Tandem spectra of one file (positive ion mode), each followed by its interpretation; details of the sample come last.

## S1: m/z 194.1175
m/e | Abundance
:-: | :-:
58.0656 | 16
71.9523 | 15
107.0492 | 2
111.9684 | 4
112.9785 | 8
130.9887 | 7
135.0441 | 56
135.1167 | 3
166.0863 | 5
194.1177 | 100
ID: C11H16NO2+; most likely C11H16NO2 as [M]+. No structure assigned. Confidence 0.81. RT = 5.3 min.
Possible structures for C11H16NO2 [M]+ (probability): (4-carboxyphenyl)methyl-trimethylazanium, C[N+](C)(C)Cc1ccc(C(=O)O)cc1: 0.48 | (3-carboxyphenyl)methyl-trimethylazanium, C[N+](C)(C)Cc1cccc(C(=O)O)c1: 0.03 | other: 0.49
Annotated peaks: m/z 194.1177 C11H16NO2+ (precursor) | m/z 166.0863 C9H12NO2+ (loss of C2H4) | m/z 135.1167 C10H15+ (loss of CHNO2) | m/z 135.0441 C8H7O2+ (loss of C3H9N) | m/z 107.0492 C7H7O+ (loss of C4H9NO) | m/z 58.0656 C3H8N+

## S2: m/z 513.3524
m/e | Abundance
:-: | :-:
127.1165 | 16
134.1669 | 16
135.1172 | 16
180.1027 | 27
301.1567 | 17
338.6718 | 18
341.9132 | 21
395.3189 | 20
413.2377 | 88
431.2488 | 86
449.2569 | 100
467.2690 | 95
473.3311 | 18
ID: Best ion formula, uncertain: C30H50NaO5+. This scan alone may not settle the call. Much of the strong signal is not assigned to this ion. RT = 5.2 min

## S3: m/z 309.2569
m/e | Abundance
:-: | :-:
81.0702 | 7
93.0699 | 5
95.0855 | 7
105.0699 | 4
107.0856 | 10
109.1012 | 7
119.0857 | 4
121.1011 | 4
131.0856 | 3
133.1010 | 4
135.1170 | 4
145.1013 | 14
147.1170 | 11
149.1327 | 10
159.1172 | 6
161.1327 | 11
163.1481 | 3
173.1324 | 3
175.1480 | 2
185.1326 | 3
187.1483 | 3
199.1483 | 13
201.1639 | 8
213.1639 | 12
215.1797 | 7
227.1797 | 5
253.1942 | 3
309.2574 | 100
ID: Best ion formula, uncertain: C23H33+. This scan alone may not settle the call. Confidence 0.84. RT = 5.2 min.
Annotated peaks: m/z 309.2574 C23H33+ (precursor) | m/z 253.1942 C19H25+ (loss of C4H8) | m/z 227.1797 C17H23+ (loss of C6H10) | m/z 215.1797 C16H23+ (loss of C7H10) | m/z 213.1639 C16H21+ (loss of C7H12) | m/z 201.1639 C15H21+ | m/z 199.1483 C15H19+ | m/z 187.1483 C14H19+ | m/z 185.1326 C14H17+ | m/z 175.1480 C13H19+ | m/z 173.1324 C13H17+ | m/z 163.1481 C12H19+ | m/z 161.1327 C12H17+ | m/z 159.1172 C12H15+ | m/z 149.1327 C11H17+ | m/z 147.1170 C11H15+ | m/z 145.1013 C11H13+ | m/z 135.1170 C10H15+ | m/z 133.1010 C10H13+ | m/z 131.0856 C10H11+ | m/z 121.1011 C9H13+ | m/z 119.0857 C9H11+ | m/z 109.1012 C8H13+ | m/z 107.0856 C8H11+ | m/z 105.0699 C8H9+ | m/z 95.0855 C7H11+ | m/z 93.0699 C7H9+ | m/z 81.0702 C6H9+

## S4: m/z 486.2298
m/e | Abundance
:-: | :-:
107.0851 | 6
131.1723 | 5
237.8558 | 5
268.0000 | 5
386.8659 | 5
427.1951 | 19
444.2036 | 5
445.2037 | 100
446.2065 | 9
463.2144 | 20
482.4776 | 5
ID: Formula candidates: C27H36NO5S+, score 0.11. Small ions: 107.0851 C8H11+. RT = 5.3 min

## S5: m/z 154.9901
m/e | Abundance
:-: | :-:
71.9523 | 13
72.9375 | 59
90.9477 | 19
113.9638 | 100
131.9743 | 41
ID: Reads as inorganic or metal-containing ion. Confidence 0.80. RT = 5.2 min

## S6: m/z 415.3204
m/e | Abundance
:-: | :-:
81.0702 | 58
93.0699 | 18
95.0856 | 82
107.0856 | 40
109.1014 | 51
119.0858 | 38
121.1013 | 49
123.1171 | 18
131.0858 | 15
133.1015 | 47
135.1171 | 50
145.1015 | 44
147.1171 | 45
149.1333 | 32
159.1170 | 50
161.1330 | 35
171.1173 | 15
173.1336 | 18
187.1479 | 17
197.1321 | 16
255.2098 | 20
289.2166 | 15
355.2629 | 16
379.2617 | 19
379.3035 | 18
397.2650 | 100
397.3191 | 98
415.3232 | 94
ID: Ion formula C27H43O3+; adduct and structure open. Confidence 0.95. RT = 5.3 min.
Annotated peaks: m/z 415.3232 C27H43O3+ (precursor) | m/z 355.2629 C24H35O2+ (loss of C3H8O) | m/z 289.2166 C19H29O2+ | m/z 255.2098 C19H27+ | m/z 197.1321 C15H17+ | m/z 187.1479 C14H19+ | m/z 173.1336 C13H17+ | m/z 171.1173 C13H15+ | m/z 161.1330 C12H17+ | m/z 159.1170 C12H15+ | m/z 149.1333 C11H17+ | m/z 147.1171 C11H15+ | m/z 145.1015 C11H13+ | m/z 135.1171 C10H15+ | m/z 133.1015 C10H13+ | m/z 131.0858 C10H11+ | m/z 123.1171 C9H15+ | m/z 121.1013 C9H13+ | m/z 119.0858 C9H11+ | m/z 109.1014 C8H13+ | m/z 107.0856 C8H11+ | m/z 95.0856 C7H11+ | m/z 93.0699 C7H9+ | m/z 81.0702 C6H9+

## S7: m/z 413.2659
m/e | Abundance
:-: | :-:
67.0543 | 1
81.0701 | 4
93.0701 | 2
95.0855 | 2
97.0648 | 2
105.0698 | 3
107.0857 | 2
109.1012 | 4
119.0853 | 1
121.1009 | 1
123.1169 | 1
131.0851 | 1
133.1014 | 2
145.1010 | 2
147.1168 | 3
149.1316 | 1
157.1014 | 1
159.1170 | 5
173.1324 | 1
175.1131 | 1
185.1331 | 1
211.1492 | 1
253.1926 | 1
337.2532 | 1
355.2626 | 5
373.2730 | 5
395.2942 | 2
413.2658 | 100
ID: C24H38NaO4+; most likely C24H38O4 as [M+Na]+. No structure assigned. Class: Steroids and steroid derivatives. Confidence 0.93. RT = 5.3 min.
Possible structures for C24H38O4 [M+Na]+ (probability): Apocholic acid, CC(CCC(=O)O)C1CCC2=C3CCC4CC(O)CCC4(C)C3CC(O)C21C: 0.21 | 3a,7k-chenodeoxy-cholic-acid, CC(CCC(=O)O)C1CCC2C3C(=O)CC4CC(O)CCC4(C)C3CCC12C: 0.19 | 6beta-Hydroxy-3-oxo-5beta-cholan-24-oic Acid, CC(CCC(=O)O)C1CCC2C3CC(O)C4CC(=O)CCC4(C)C3CCC12C: 0.06 | 3beta-Hydroxy-11-oxo-5beta-cholan-24-oic Acid, CC(CCC(=O)O)C1CCC2C3CCC4CC(O)CCC4(C)C3C(=O)CC12C: 0.06 | other: 0.48
Annotated peaks: m/z 413.2658 C24H38NaO4+ (precursor) | m/z 337.2532 C24H33O+ (loss of H5NaO3) | m/z 211.1492 C16H19+ | m/z 185.1331 C14H17+ | m/z 173.1324 C13H17+ | m/z 159.1170 C12H15+ | m/z 157.1014 C12H13+ | m/z 147.1168 C11H15+ | m/z 145.1010 C11H13+ | m/z 133.1014 C10H13+ | m/z 131.0851 C10H11+ | m/z 123.1169 C9H15+ | m/z 121.1009 C9H13+ | m/z 119.0853 C9H11+ | m/z 109.1012 C8H13+ | m/z 107.0857 C8H11+ | m/z 105.0698 C8H9+ | m/z 97.0648 C6H9O+ | m/z 95.0855 C7H11+ | m/z 93.0701 C7H9+ | m/z 81.0701 C6H9+ | m/z 67.0543 C5H7+

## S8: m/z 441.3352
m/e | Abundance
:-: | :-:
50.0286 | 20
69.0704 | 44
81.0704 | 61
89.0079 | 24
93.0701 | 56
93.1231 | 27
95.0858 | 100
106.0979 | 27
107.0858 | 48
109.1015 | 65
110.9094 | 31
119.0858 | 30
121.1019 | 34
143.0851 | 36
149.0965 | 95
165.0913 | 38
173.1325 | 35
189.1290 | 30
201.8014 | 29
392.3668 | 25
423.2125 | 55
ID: Best ion formula, uncertain: C29H45O3+. Confidence 0.89. RT = 5.2 min.
Possible structures for C29H44O3 [M+H]+ (probability): Vatiquinone, CC(C)=CCCC(C)=CCCC(C)=CCCC(C)(O)CCC1=C(C)C(=O)C(C)=C(C)C1=O: 0.32 | other: 0.68
Annotated peaks: m/z 173.1325 C13H17+ | m/z 165.0913 C10H13O2+ | m/z 149.0965 C10H13O+ | m/z 143.0851 C11H11+ | m/z 121.1019 C9H13+ | m/z 119.0858 C9H11+ | m/z 109.1015 C8H13+ | m/z 107.0858 C8H11+ | m/z 95.0858 C7H11+ | m/z 93.0701 C7H9+ | m/z 81.0704 C6H9+ | m/z 69.0704 C5H9+

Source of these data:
Organism or sample type: Rattus norvegicus
Acquired on: Q Exactive
Preparation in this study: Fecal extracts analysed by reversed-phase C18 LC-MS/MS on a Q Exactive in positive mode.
Run details: material: feces; treatment: control diet; setting: normal light-dark cycle
Project: ONR Primary - Rat - fecal
MassIVE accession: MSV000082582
